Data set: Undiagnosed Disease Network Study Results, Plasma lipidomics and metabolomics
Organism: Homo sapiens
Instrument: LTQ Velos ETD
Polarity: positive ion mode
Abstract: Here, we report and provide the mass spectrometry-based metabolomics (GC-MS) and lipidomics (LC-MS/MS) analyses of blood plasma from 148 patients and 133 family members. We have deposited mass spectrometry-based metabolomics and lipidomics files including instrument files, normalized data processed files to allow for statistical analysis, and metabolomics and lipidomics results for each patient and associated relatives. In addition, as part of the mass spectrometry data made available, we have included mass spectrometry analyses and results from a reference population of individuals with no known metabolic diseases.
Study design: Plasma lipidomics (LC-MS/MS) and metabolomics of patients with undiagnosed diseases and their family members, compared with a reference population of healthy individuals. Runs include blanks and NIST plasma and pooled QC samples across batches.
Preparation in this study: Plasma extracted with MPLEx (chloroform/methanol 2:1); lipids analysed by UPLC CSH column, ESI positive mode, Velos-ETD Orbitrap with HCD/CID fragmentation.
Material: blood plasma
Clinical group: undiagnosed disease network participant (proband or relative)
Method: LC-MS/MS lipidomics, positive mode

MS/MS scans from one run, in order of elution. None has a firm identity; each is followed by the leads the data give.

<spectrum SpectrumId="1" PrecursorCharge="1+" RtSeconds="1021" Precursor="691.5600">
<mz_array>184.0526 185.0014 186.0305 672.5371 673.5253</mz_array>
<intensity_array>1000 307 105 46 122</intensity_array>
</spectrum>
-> Likely inorganic or metal-containing ion. A better scan would help confirm this.

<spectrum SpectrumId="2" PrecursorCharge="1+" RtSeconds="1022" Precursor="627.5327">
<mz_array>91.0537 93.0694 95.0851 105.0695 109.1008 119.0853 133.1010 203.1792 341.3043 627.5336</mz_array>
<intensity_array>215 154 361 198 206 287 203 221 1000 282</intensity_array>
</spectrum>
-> Ion formula probably C41H71O4+.
Peak formulas, by exact mass: 627.5336 = C41H71O4+ precursor | 341.3043 = C21H41O3+ | 203.1792 = C15H23+ | 133.1010 = C10H13+ | 119.0853 = C9H11+ | 109.1008 = C8H13+ | 105.0695 = C8H9+ | 95.0851 = C7H11+ | 93.0694 = C7H9+ | 91.0537 = C7H7+

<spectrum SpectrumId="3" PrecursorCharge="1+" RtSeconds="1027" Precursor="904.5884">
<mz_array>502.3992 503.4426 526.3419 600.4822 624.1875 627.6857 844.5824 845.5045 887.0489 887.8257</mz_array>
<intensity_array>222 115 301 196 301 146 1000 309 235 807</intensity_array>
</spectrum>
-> Ion formula probably C47H87NO13P+.

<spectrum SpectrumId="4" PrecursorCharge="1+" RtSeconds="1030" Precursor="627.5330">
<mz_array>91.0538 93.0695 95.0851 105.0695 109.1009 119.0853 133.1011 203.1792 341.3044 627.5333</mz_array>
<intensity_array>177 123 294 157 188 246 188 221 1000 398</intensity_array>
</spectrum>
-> Ion formula probably C41H71O4+.
Peak formulas, by exact mass: 627.5333 = C41H71O4+ precursor | 341.3044 = C21H41O3+ | 203.1792 = C15H23+ | 133.1011 = C10H13+ | 119.0853 = C9H11+ | 109.1009 = C8H13+ | 105.0695 = C8H9+ | 95.0851 = C7H11+ | 93.0695 = C7H9+ | 91.0538 = C7H7+

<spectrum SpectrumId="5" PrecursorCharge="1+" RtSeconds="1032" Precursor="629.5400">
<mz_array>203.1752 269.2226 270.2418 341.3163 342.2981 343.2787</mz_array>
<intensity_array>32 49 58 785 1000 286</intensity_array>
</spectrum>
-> Ion formula probably C41H71O4+. The selected precursor is its M+2 isotope peak.

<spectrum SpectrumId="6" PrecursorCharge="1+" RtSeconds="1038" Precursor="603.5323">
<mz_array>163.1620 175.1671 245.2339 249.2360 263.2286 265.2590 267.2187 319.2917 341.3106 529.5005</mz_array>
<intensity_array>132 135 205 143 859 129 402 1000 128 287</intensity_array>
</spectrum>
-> Ion formula probably C39H71O4+.

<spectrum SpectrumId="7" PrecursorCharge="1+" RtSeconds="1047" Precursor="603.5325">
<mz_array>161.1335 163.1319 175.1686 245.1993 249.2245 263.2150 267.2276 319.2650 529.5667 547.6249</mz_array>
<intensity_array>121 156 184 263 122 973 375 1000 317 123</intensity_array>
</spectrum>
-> Ion formula probably C39H71O4+.

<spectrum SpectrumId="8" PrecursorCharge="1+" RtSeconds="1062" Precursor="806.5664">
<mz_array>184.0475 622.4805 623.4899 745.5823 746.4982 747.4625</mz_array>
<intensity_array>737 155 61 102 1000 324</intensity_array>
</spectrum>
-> Ion formula probably C46H81NO8P+. A better scan would help confirm this. Some main peaks are unassigned, so the spectrum may be mixed.

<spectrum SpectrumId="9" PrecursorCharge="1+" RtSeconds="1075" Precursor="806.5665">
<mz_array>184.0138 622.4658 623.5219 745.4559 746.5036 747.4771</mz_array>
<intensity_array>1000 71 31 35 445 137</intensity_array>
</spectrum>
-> Ion formula probably C46H81NO8P+.

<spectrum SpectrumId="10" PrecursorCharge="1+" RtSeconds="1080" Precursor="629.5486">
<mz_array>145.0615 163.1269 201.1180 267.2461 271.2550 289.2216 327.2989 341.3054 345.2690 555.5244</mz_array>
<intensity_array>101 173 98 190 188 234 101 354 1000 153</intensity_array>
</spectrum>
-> Ion formula probably C41H73O4+. A better scan would help confirm this. Some main peaks are unassigned, so the spectrum may be mixed.

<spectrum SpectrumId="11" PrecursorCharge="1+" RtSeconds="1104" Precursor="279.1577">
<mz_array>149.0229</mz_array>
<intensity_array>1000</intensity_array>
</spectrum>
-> Ion C16H23O4+, likely [M+H]+ of C16H22O4; structure open. Class: Benzene and substituted derivatives.
Peak formulas, by exact mass: 149.0229 = C8H5O3+
Possible structures for C16H22O4 [M+H]+ (probability): 27% Dibutyl phthalate, CCCCOC(=O)c1ccccc1C(=O)OCCCC | 6% Diisobutyl phthalate, CC(C)COC(=O)c1ccccc1C(=O)OCC(C)C | 5% Octyl hydrogen phthalate, CCCCCCCCOC(=O)c1ccccc1C(=O)O | 62% none of these

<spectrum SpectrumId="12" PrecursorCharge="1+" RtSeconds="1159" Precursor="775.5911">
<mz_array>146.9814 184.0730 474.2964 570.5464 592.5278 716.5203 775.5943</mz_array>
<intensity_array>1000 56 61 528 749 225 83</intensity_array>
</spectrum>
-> Ion formula probably C42H84N2O8P+. A better scan would help confirm this.
Peak formulas, by exact mass: 775.5943 = C42H84N2O8P+ precursor | 716.5203 = C39H75NO8P+ (C3H9N lost) | 592.5278 = C37H70NO4+ | 474.2964 = C24H45NO6P+ | 184.0730 = C5H15NO4P+

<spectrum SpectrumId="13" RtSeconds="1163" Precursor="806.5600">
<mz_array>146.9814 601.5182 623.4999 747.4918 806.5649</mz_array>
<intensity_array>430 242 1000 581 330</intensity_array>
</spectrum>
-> Likely the lipid PC 36:3 (C44H82NO8P, [M+Na]+).
Peak formulas, by exact mass: 806.5649 = C44H82NNaO8P+ precursor | 747.4918 = C41H73NaO8P+ (C3H9N lost) | 601.5182 = C39H69O4+ | 146.9814 = C2H5NaO4P+

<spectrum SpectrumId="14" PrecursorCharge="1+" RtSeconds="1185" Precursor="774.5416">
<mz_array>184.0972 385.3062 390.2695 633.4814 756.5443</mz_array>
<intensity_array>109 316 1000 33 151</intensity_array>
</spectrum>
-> Ion formula probably C45H77NO7P+. A better scan would help confirm this.

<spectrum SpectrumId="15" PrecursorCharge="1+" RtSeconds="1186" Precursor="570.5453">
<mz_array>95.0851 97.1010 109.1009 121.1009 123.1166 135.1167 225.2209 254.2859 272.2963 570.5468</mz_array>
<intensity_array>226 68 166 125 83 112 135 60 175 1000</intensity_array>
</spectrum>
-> Ion formula probably C35H72NO4+. A better scan would help confirm this.
Peak formulas, by exact mass: 570.5468 = C35H72NO4+ precursor | 225.2209 = C15H29O+ | 135.1167 = C10H15+ | 123.1166 = C9H15+ | 121.1009 = C9H13+ | 109.1009 = C8H13+ | 97.1010 = C7H13+ | 95.0851 = C7H11+

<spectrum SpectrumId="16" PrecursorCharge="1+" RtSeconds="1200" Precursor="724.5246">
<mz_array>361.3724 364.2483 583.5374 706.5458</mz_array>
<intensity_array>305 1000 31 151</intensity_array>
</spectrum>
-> The ion is C41H75NO7P+. Class: Glycerophospholipids. A better scan would help confirm this.
Peak formulas, by exact mass: 364.2483 = C21H34NO4+

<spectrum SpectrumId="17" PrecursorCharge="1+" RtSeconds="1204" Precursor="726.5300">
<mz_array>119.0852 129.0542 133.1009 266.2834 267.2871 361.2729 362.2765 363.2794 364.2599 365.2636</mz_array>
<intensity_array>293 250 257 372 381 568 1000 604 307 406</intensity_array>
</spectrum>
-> By mass alone: 133.1009 C10H13+, 129.0542 C6H9O3+, 119.0852 C9H11+. Formula: undetermined. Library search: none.

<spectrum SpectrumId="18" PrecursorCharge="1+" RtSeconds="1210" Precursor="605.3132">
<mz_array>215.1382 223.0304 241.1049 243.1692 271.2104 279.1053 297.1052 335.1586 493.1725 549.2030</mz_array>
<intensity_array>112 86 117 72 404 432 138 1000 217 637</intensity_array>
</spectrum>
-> The ion is C33H51O6P2+. A better scan would help confirm this.

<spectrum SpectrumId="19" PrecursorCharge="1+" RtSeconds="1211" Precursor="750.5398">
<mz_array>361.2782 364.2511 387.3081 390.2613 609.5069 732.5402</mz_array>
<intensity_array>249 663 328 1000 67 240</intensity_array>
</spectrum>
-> Ion formula probably C43H77NO7P+.
Peak formulas, by exact mass: 390.2613 = C23H36NO4+

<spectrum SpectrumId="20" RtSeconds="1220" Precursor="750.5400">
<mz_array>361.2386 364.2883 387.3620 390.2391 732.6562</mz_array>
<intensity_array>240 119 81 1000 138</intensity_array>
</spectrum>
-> Ion formula probably C43H77NO7P+. Class: Glycerophospholipids.
Peak formulas, by exact mass: 390.2391 = C19H37NO5P+ | 387.3620 = C27H47O+ | 361.2386 = C25H31NO+•

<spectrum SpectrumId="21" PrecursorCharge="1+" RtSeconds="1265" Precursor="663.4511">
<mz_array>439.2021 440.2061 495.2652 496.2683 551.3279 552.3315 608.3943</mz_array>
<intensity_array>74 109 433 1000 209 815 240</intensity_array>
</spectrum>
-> [M+H]+ of C42H63O4P, probably Tris(2,4-di-tert-butylphenyl)phosphate, CC(C)(C)c1ccc(OP(=O)(Oc2ccc(C(C)(C)C)cc2C(C)(C)C)Oc2ccc(C(C)(C)C)cc2C(C)(C)C)c(C(C)(C)C)c1.

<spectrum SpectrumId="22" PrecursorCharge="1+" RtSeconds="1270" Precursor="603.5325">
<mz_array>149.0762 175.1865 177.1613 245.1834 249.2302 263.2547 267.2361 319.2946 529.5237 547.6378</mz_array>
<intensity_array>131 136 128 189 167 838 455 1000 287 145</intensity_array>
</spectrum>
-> Ion formula probably C39H71O4+.

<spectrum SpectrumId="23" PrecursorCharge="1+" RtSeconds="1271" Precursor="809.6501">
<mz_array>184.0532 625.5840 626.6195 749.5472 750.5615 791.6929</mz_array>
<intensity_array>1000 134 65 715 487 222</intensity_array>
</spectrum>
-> Ion formula probably C47H90N2O6P+. A better scan would help confirm this.

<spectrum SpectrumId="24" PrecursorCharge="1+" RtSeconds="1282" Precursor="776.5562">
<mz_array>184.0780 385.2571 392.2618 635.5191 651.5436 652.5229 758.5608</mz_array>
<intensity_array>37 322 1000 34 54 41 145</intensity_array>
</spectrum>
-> Ion formula probably C45H79NO7P+. Class: Glycerophospholipids. A better scan would help confirm this.
Peak formulas, by exact mass: 651.5436 = C40H76O4P+

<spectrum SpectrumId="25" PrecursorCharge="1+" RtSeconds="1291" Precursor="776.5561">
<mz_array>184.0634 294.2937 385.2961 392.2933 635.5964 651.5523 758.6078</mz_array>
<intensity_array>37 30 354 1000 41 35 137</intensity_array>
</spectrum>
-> Ion formula probably C45H79NO7P+. Class: Glycerophospholipids.
Peak formulas, by exact mass: 392.2933 = C27H38NO+ | 385.2961 = C25H39NO2+•

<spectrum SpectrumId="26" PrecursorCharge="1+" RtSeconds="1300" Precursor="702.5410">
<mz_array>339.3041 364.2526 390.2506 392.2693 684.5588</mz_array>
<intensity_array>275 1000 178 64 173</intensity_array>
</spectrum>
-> Ion formula probably C39H77NO7P+. Class: Glycerophospholipids.
Peak formulas, by exact mass: 339.3041 = C25H39+

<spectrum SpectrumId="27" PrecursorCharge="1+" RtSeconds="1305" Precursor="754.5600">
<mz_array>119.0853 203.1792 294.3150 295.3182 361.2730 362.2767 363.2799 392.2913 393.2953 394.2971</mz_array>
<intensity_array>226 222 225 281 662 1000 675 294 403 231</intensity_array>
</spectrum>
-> By mass alone: 119.0853 C9H11+. Formula: undetermined. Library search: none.

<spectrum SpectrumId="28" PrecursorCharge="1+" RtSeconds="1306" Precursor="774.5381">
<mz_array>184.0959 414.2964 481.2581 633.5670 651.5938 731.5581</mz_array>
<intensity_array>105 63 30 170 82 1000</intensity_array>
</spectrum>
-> Ion formula probably C43H78NNaO7P+. A better scan would help confirm this. Some main peaks are unassigned, so the spectrum may be mixed.

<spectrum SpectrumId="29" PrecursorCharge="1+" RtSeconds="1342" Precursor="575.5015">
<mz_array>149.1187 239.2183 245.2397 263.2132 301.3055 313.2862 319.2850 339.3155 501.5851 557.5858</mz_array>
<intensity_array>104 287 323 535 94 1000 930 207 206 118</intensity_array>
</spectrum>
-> The ion is C37H67O4+. A better scan would help confirm this.

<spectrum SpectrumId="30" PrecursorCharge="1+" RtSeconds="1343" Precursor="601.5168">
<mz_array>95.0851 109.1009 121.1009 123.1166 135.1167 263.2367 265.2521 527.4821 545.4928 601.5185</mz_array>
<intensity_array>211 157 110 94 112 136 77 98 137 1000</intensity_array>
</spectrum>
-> Ion formula probably C39H69O4+.
Peak formulas, by exact mass: 601.5185 = C39H69O4+ precursor | 545.4928 = C36H65O3+ (C3H4O lost) | 527.4821 = C36H63O2+ (C3H6O2 lost) | 265.2521 = C18H33O+ | 263.2367 = C18H31O+ | 135.1167 = C10H15+ | 123.1166 = C9H15+ | 121.1009 = C9H13+ | 109.1009 = C8H13+ | 95.0851 = C7H11+

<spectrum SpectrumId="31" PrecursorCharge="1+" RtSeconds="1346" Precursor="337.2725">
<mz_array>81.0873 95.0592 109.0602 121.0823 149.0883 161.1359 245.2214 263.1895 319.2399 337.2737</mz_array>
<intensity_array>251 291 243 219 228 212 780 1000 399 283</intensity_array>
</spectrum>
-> Ion formula probably C21H37O3+. Some main peaks are unassigned, so the spectrum may be mixed.

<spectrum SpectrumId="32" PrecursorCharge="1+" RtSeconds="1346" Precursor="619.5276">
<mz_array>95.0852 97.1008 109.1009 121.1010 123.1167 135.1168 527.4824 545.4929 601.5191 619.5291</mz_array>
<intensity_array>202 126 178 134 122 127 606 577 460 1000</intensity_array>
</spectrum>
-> Ion C39H71O5+, likely [M+H]+ of C39H70O5; structure open.
Peak formulas, by exact mass: 619.5291 = C39H71O5+ precursor | 601.5191 = C39H69O4+ (H2O lost) | 545.4929 = C36H65O3+ (C3H6O2 lost) | 527.4824 = C36H63O2+ (C3H8O3 lost) | 135.1168 = C10H15+ | 123.1167 = C9H15+ | 121.1010 = C9H13+ | 109.1009 = C8H13+ | 97.1008 = C7H13+ | 95.0852 = C7H11+

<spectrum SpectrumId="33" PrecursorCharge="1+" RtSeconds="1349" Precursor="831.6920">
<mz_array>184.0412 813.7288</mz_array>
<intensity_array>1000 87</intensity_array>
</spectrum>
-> Ion formula probably C47H96N2O7P+. A better scan would help confirm this.

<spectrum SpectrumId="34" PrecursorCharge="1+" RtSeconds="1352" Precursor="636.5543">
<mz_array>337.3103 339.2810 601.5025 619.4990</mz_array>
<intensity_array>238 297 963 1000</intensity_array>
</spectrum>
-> Ion formula probably C39H74NO5+. A better scan would help confirm this. Some main peaks are unassigned, so the spectrum may be mixed.
